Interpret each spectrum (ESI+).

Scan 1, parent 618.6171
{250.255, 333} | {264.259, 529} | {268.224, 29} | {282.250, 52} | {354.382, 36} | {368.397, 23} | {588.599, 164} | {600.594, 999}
The ion is C41H80NO2+. This scan alone may not settle the call. Much of the strong signal is not assigned to this ion. RT = 24.8 min

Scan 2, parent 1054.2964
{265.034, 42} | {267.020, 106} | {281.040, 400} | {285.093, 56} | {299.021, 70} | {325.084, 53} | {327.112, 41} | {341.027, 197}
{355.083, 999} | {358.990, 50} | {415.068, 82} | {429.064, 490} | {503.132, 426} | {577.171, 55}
Likely siloxane background ion. This scan alone may not settle the call. RT = 25.0 min

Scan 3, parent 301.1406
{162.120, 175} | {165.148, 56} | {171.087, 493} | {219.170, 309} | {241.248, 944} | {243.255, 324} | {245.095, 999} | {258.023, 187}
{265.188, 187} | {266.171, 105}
Best ion formula, uncertain: C16H22NaO4+. This scan alone may not settle the call. RT = 25.1 min

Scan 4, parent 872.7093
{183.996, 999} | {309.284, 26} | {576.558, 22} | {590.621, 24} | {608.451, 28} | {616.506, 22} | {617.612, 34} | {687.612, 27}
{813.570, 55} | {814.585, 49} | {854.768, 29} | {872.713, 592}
The ion is C50H99NO8P+. This scan alone may not settle the call. RT = 25.1 min

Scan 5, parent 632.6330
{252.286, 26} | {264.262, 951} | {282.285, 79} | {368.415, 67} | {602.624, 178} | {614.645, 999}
Best ion formula, uncertain: C42H82NO2+. This scan alone may not settle the call. Much of the strong signal is not assigned to this ion. RT = 25.2 min

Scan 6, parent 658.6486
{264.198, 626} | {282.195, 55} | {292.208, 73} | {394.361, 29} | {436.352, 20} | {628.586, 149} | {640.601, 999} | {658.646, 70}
The ion is C44H84NO2+. This scan alone may not settle the call. Much of the strong signal is not assigned to this ion. RT = 25.2 min

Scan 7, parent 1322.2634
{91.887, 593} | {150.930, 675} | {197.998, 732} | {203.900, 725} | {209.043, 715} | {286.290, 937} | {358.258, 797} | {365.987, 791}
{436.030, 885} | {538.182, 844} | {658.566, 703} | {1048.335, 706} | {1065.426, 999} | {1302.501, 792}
Best ion formula, uncertain: C84H166N2NaO6+. This ion alone may not settle the call. RT = 25.3 min

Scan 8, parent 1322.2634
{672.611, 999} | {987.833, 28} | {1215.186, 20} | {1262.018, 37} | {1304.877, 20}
Best ion formula, uncertain: C84H166N2NaO6+. This ion alone may not settle the call. Much of the strong signal is not assigned to this ion. RT = 25.3 min

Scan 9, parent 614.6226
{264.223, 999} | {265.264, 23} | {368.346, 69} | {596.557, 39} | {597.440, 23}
The ion is C42H80NO+. This scan alone may not settle the call. Much of the strong signal is not assigned to this ion. RT = 25.3 min

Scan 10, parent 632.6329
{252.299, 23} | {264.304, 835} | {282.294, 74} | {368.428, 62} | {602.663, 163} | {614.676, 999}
Likely inorganic or metal-containing ion. RT = 25.3 min

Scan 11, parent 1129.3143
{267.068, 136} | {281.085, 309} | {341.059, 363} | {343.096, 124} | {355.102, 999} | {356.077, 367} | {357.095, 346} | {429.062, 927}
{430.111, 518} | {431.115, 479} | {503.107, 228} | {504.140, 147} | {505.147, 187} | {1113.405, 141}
Likely siloxane background ion. This scan alone may not settle the call. RT = 25.4 min

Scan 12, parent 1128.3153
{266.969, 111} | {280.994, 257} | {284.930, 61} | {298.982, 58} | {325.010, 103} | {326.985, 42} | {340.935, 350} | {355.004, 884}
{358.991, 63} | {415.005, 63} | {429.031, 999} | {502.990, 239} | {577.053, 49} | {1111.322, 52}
Likely siloxane background ion. This scan alone may not settle the call. RT = 25.4 min

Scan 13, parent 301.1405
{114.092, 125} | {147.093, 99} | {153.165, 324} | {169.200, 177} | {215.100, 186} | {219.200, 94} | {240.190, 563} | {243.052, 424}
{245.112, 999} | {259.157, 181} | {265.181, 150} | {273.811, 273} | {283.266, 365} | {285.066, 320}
Best ion formula, uncertain: C16H22NaO4+. This scan alone may not settle the call. RT = 25.4 min

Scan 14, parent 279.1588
{128.954, 27} | {149.023, 999} <C8H5O3+> | {262.179, 33}
C16H23O4+; most likely C16H22O4 as [M+H]+. No structure assigned. Class: Benzene and substituted derivatives. RT = 25.5 min.
Structure candidates for C16H22O4 [M+H]+, most likely first: Dibutyl phthalate, CCCCOC(=O)c1ccccc1C(=O)OCCCC (30%); Diisobutyl phthalate, CC(C)COC(=O)c1ccccc1C(=O)OCC(C)C (11%); MEHP, CCCCC(CC)COC(=O)c1ccccc1C(=O)O (7%); Octyl hydrogen phthalate, CCCCCCCCOC(=O)c1ccccc1C(=O)O (5%); something else (47%)

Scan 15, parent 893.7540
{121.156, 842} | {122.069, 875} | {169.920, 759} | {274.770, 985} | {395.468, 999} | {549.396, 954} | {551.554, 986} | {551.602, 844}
The ion is C53H101N2O8+. This ion alone may not settle the call. RT = 25.5 min

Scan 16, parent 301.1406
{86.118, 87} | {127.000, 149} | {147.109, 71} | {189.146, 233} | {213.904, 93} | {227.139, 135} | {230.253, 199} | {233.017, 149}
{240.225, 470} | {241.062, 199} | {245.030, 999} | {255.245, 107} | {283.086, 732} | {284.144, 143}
Best ion formula, uncertain: C16H22NaO4+. This scan alone may not settle the call. RT = 25.6 min

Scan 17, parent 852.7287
{95.085, 45} <C7H11+> | {101.060, 139} <C5H9O2+> | {109.101, 43} <C8H13+> | {111.044, 278} <C6H7O2+> | {129.055, 212} <C6H9O3+> | {185.081, 102} <C9H13O4+> | {239.238, 42} | {265.253, 90} <C18H33O+>
{313.275, 43} <C19H37O3+> | {441.321, 90} <C25H45O6+> | {467.335, 87} <C27H47O6+> | {553.446, 160} <C33H61O6+> | {577.519, 999} <C37H69O4+> | {579.462, 158} <C35H63O6+>
Best ion formula, uncertain: C51H98NO8+. RT = 25.6 min

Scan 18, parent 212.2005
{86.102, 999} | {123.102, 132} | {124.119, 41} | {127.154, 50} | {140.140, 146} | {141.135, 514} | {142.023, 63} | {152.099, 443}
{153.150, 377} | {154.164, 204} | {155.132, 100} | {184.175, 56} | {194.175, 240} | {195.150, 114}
Best ion formula, uncertain: C13H26NO+. This scan alone may not settle the call. Much of the strong signal is not assigned to this ion. RT = 25.8 min

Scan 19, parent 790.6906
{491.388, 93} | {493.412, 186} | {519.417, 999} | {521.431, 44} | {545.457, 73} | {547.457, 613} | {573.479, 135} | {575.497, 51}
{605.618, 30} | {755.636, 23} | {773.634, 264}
The ion is C49H92NO6+. This scan alone may not settle the call. Much of the strong signal is not assigned to this ion. RT = 25.9 min

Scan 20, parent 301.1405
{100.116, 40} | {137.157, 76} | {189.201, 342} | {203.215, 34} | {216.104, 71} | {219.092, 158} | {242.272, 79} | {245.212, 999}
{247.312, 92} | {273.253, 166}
Best ion formula, uncertain: C16H22NaO4+. This scan alone may not settle the call. RT = 26.0 min

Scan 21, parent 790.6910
{491.455, 90} | {493.466, 350} | {495.463, 76} | {517.451, 69} | {519.477, 999} <C34H63O3+> | {521.459, 540} | {545.497, 256} | {547.493, 894} <C32H67O6+>
{549.535, 93} | {573.498, 135} | {575.515, 112} | {605.586, 74} <C40H77O3+> | {755.745, 82} | {773.659, 392}
C49H92NO6+; most likely C49H88O6 as [M+NH4]+. No structure assigned. RT = 26.1 min

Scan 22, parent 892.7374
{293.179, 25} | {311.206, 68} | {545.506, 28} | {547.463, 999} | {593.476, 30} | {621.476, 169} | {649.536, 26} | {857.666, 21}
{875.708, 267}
The ion is C57H98NO6+. This scan alone may not settle the call. RT = 26.2 min

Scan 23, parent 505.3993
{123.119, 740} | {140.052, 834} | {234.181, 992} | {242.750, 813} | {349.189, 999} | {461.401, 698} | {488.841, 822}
Best ion formula, uncertain: C30H53N2O4+. This scan alone may not settle the call. RT = 26.3 min

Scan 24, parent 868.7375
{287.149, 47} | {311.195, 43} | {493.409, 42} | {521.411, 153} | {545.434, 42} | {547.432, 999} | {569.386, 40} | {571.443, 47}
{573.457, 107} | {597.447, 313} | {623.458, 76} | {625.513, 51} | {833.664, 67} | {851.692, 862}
Best ion formula, uncertain: C55H98NO6+. RT = 26.4 min

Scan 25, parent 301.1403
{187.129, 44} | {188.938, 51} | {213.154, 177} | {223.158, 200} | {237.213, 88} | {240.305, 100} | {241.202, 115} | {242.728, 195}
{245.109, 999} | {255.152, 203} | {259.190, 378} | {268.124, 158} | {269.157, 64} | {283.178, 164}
Best ion formula, uncertain: C16H22NaO4+. This scan alone may not settle the call. RT = 26.4 min

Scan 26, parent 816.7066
{493.450, 50} | {495.466, 482} | {517.522, 32} | {519.460, 47} <C30H63O6+> | {521.482, 84} | {543.450, 74} | {545.481, 197} <C35H63NO3+•> | {547.512, 427}
{549.510, 999} | {571.508, 119} <C38H67O3+> | {573.485, 49} <C37H65O4+> | {575.547, 37} | {781.743, 61} | {799.679, 421} <C51H91O6+>
Best ion formula, uncertain: C51H94NO6+. Class: Glycerolipids. RT = 26.4 min

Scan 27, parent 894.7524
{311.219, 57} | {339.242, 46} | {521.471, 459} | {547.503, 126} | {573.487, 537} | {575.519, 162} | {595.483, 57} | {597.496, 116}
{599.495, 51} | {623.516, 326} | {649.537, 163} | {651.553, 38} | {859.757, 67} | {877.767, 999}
The ion is C57H100NO6+. RT = 26.5 min

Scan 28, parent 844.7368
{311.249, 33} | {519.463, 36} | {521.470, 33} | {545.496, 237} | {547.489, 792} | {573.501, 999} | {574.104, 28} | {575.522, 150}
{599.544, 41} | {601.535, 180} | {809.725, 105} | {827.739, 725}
Best ion formula, uncertain: C53H98NO6+. RT = 26.6 min

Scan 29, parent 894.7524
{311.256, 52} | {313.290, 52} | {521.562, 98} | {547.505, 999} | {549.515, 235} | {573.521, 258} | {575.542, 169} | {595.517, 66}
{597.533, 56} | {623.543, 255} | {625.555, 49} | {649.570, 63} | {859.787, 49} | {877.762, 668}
Best ion formula, uncertain: C57H100NO6+. RT = 26.6 min

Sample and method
Sample origin: Homo sapiens
Mass spectrometer: LTQ Orbitrap Velos
Study design: Lipidomics of human cell lines to see how Zika virus infection changes host lipids, especially sphingolipids. Huh7 cells were mock or Zika infected for 24 and 48 h, HEK293T cells expressed ZIKV NS4B versus empty vector, and Huh7 cells were treated with sphingolipid synthesis inhibitors versus vehicle.
Method: positive ion mode lipidomics, LC-MS/MS
Time: 24 h post infection
Treatment: Zika virus infection
Material: cultured cells (lipid extract)
Strain: Huh7 cell line
Dataset: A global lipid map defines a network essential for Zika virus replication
